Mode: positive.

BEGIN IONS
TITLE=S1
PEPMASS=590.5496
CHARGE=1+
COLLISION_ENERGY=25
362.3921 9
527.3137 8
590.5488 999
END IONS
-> Probably Cer 36:0;O2, C36H73NO3, as [M+Na]+. This ion alone may not settle the call. (p = 0.87). Retention time: 672 s.

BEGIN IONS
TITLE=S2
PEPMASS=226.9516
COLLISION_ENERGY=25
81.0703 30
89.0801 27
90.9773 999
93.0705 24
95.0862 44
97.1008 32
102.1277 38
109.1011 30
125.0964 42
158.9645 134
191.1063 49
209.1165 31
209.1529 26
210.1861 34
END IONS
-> Probably not a sample metabolite as such: salt cluster ion, C3HO4F3Na3+. (p = 0.97). Retention time: 664 s.

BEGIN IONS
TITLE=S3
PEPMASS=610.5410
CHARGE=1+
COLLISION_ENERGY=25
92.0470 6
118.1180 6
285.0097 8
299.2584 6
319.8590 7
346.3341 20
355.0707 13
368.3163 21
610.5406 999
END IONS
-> Likely siloxane background ion. This scan alone may not settle the call. (p = 0.93). Retention time: 662 s.

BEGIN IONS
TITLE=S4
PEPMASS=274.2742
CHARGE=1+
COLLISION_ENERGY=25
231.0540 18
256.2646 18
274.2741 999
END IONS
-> Best ion formula, uncertain: C16H36NO2+. This scan alone may not settle the call. Retention time: 664 s.

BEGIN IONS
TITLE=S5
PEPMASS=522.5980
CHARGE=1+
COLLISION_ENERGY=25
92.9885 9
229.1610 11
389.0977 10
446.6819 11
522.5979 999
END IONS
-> Best ion formula, uncertain: C36H76N+. Retention time: 661 s.

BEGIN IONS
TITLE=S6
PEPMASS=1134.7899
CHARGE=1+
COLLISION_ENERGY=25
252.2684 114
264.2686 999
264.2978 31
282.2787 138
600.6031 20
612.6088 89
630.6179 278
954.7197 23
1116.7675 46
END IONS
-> Best ion formula, uncertain: C60H112NO18+. This ion alone may not settle the call. Retention time: 671 s.

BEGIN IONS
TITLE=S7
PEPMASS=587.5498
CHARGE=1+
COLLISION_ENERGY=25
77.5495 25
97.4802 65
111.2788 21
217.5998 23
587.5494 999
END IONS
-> Ion formula C36H72N2NaO2+; adduct and structure open. This ion alone may not settle the call. Retention time: 671 s.

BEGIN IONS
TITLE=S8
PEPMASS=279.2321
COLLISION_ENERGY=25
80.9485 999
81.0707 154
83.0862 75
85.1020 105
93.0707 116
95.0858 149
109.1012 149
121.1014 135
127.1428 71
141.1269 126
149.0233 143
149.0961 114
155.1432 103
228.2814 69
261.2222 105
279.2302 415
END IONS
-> Ion formula C18H31O2+; adduct and structure open. The spectrum may be mixed. Retention time: 666 s.

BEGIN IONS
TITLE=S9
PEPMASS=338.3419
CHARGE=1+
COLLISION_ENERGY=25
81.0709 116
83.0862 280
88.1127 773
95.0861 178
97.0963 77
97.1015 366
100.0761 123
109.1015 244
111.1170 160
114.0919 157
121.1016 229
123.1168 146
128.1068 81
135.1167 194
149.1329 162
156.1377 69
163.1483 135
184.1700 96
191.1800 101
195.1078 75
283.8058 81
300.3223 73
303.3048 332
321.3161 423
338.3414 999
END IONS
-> Losses from the precursor: NH3 to 321.3161. Candidate ion formulas, none certain: C22H44NO+, score 0.93. If right, neutral C22H43NO, [M+H]+. Under C22H44NO+: main product ions: 321.3161 C22H41O+, 184.1700 C11H22NO+, 163.1483 C12H19+, 149.1329 C11H17+, 135.1167 C10H15+, 128.1068 C7H14NO+, 123.1168 C9H15+, 121.1016 C9H13+, 114.0919 C6H12NO+, 111.1170 C8H15+, 109.1015 C8H13+, 100.0761 C5H10NO+, 97.1015 C7H13+, 95.0861 C7H11+, 88.1127 C5H14N+, 83.0862 C6H11+, 81.0709 C6H9+. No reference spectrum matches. Retention time: 666 s.

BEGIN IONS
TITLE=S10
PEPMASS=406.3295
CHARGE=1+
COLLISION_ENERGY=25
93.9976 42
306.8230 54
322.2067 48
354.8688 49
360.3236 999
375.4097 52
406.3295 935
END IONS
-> Best ion formula, uncertain: C23H45NNaO3+. This scan alone may not settle the call. Retention time: 669 s.

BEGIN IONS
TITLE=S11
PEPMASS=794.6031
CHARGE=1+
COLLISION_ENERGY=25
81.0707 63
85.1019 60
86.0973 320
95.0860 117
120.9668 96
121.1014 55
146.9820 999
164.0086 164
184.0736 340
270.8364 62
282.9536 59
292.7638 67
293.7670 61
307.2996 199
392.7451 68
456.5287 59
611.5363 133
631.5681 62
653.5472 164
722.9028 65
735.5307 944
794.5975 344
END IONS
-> C44H86NNaO7P+; most likely C44H86NO7P as [M+Na]+. No structure assigned. (p = 0.88). Retention time: 676 s.
Peak formulas, by exact mass: 81.0707 C6H9+; 85.1019 C6H13+; 86.0973 C5H12N+; 95.0860 C7H11+; 121.1014 C9H13+; 146.9820 C2H5NaO4P+; 164.0086 C2H8NNaO4P+; 307.2996 C19H40NaO+

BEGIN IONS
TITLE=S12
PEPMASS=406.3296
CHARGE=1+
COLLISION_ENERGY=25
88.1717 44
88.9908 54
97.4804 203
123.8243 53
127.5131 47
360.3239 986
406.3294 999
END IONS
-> Best ion formula, uncertain: C23H45NNaO3+. This scan alone may not settle the call. Retention time: 661 s.

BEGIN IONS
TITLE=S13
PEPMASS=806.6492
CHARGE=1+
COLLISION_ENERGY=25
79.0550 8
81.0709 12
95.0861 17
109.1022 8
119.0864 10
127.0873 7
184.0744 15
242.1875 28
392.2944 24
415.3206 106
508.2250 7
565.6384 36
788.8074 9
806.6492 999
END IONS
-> Probably HexCer 40:1;O2, C46H89NO8, as [M+Na]+. This ion alone may not settle the call. (p = 0.87). Retention time: 675 s.
Peak formulas, by exact mass: 79.0550 C6H7+; 81.0709 C6H9+; 95.0861 C7H11+; 109.1022 C8H13+; 119.0864 C9H11+; 415.3206 C25H44NaO3+; 806.6492 precursor

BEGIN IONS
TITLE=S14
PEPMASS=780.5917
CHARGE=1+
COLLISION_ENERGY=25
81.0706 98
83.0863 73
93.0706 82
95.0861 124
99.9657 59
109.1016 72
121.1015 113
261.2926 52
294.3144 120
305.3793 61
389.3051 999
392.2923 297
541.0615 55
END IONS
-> Ion formula C45H83NO7P+; adduct and structure open. Retention time: 673 s.

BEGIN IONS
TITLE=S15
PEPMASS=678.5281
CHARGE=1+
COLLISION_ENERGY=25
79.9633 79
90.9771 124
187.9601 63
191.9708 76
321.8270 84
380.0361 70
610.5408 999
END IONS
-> Likely inorganic or metal-containing ion. (p = 0.65). Retention time: 668 s.

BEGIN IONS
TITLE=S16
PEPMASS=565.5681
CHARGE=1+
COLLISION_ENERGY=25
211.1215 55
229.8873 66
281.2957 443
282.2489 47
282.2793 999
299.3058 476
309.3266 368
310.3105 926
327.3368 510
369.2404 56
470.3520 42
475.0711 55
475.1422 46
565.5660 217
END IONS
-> Best ion formula, uncertain: C36H73N2O2+. This spectrum alone may not be enough to confirm it. Retention time: 670 s.

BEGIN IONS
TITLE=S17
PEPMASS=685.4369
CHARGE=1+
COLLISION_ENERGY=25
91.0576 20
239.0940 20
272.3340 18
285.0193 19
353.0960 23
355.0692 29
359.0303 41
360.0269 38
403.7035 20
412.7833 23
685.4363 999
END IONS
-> Ion formula C42H63NaO4P+; adduct and structure open. This ion alone may not settle the call. Retention time: 670 s.

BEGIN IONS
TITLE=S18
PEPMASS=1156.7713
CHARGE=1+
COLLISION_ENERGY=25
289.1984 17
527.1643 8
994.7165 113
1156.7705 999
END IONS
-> Best ion formula, uncertain: C60H111NNaO18+. This scan alone may not settle the call. (p = 0.70). Retention time: 674 s.
Chance of each structure for C60H111NO18 [M+Na]+: CCCCCCCCC=CCCCCCCCCCCCCCC(=O)NC(COC1OC(CO)C(OC2OC(CO)C(OC3OC(CO)C(O)C(O)C3O)C(O)C2O)C(O)C1O)C(O)C=CCCCCCCCCCCCCC: 0.11; iGb3Cer d18:1/24:1, CCCCCCCCC=CCCCCCCCCCCCCCC(=O)NC(COC1OC(CO)C(OC2OC(CO)C(O)C(OC3OC(CO)C(O)C(O)C3O)C2O)C(O)C1O)C(O)C=CCCCCCCCCCCCCC: 0.09; CCCC=CCCC=CC(O)C(COC1OC(CO)C(OC2OC(CO)C(OC3OC(CO)C(O)C(O)C3O)C(O)C2O)C(O)C1O)NC(=O)CCCCCCCCCCCCCCCCCCCCCCCCCCCCC: 0.03; other: 0.77

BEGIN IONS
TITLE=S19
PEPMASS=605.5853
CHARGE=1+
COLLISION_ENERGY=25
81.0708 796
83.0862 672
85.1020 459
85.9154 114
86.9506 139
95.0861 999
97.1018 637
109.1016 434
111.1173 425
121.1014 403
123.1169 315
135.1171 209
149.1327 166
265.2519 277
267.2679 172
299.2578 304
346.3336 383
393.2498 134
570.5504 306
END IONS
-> Losses from the precursor: H2O + NH3 to 570.5504. By mass alone: 135.1171 C10H15+, 123.1169 C9H15+, 121.1014 C9H13+, 111.1173 C8H15+, 109.1016 C8H13+, 97.1018 C7H13+, 95.0861 C7H11+, 85.1020 C6H13+, 83.0862 C6H11+, 81.0708 C6H9+. Candidate ion formulas, none certain: C40H77O3+, score 0.41. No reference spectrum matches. Retention time: 668 s.

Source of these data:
Organism: Homo sapiens
Acquired on: Thermo Q Exactive Orbitrap
Sample: blank injection
Strain: RCC4
Material: renal cancer cells
Genotype: control shRNA (shNC)
Extract: methanol-chloroform lipid extraction
Medium: DMEM with 10% fetal bovine serum
Method: positive ion mode
Title: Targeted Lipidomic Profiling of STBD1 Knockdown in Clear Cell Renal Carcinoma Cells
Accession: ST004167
